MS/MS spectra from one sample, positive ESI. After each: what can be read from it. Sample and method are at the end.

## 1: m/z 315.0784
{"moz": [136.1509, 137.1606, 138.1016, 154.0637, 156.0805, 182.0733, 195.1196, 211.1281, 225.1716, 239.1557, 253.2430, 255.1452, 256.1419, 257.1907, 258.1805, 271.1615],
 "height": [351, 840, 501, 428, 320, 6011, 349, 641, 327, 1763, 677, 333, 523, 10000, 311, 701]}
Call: Ion formula probably C10H16N2NaO8+. This scan alone may not settle the call. Some main peaks are unassigned, so the spectrum may be mixed. RT 2.1 min.

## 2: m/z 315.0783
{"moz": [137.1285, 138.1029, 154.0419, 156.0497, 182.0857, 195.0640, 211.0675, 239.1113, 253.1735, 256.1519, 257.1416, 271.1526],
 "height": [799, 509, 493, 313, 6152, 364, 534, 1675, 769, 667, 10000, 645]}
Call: Ion formula probably C10H16N2NaO8+. This scan alone may not settle the call. Some main peaks are unassigned, so the spectrum may be mixed. RT 2.1 min.

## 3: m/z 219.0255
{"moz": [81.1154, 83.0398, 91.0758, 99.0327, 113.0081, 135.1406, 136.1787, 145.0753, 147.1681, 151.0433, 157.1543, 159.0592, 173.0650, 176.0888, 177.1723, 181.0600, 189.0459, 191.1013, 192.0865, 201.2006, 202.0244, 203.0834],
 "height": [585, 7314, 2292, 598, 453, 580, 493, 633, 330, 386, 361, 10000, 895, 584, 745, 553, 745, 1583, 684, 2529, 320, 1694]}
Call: Likely inorganic or metal-containing ion. This scan alone may not settle the call. Confidence 0.75. RT 2.1 min.

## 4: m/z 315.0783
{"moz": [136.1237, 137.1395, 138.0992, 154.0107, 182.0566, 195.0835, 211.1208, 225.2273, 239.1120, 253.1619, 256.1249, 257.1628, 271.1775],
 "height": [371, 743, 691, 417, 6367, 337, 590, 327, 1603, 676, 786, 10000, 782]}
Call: Ion formula probably C10H16N2NaO8+. This scan alone may not settle the call. Some main peaks are unassigned, so the spectrum may be mixed. RT 2.1 min.

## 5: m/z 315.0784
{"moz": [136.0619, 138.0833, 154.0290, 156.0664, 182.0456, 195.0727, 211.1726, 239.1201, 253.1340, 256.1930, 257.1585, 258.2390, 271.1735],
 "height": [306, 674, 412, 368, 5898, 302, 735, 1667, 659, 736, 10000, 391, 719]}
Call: Ion formula probably C10H16N2NaO8+. This scan alone may not settle the call. Some main peaks are unassigned, so the spectrum may be mixed. RT 2.1 min.

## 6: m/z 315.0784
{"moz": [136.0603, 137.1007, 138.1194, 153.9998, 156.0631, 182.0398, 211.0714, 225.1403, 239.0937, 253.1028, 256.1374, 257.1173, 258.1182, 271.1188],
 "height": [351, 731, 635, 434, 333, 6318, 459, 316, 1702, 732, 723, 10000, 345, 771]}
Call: Ion formula probably C10H16N2NaO8+. This scan alone may not settle the call. Some main peaks are unassigned, so the spectrum may be mixed. RT 2.1 min.

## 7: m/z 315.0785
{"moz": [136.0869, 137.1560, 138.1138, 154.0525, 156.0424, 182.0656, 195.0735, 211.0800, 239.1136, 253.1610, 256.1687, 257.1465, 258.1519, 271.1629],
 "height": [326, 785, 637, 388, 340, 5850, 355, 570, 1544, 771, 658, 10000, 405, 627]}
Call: Ion formula probably C10H16N2NaO8+. This scan alone may not settle the call. Some main peaks are unassigned, so the spectrum may be mixed. RT 2.1 min.

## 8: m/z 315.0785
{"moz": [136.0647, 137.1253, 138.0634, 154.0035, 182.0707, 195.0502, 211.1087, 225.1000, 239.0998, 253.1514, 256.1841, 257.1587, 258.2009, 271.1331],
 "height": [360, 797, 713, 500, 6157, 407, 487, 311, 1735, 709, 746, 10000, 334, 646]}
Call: Ion formula probably C10H16N2NaO8+. This scan alone may not settle the call. Some main peaks are unassigned, so the spectrum may be mixed. RT 2.2 min.

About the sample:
Organism or sample type: Homo sapiens
MS platform: LTQ Orbitrap Velos (Thermo Scientific)
Preparation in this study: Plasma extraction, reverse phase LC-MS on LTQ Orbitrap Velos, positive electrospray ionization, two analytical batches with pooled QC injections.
Material: maternal plasma
Title: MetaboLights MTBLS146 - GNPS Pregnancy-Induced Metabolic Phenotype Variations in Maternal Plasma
